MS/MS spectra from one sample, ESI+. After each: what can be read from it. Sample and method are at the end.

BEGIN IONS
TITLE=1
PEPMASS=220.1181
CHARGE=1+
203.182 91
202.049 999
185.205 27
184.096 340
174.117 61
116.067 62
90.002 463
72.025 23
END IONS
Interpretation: Losses from the precursor: 2 H2O to 184.096. The ion is C9H18NO5+. A better scan would help confirm this. Some main peaks are unassigned, so the spectrum may be mixed. Retention time: 15.1 min. Collision energy 35.

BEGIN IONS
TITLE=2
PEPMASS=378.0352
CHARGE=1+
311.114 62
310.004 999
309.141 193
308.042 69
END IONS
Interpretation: Likely inorganic or metal-containing ion. A better scan would help confirm this. Retention time: 15.1 min. Collision energy 35.

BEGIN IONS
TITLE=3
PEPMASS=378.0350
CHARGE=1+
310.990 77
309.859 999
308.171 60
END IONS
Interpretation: Likely inorganic or metal-containing ion. Retention time: 15.3 min. Collision energy 35.

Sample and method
Listed for the study as a whole: Jatropha curcas, blank sample
MS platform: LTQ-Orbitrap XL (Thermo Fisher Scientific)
Run details: tissue: fruit; dev stage: stage 4; isolate: KDRI2022_SE15_JC0004
Project: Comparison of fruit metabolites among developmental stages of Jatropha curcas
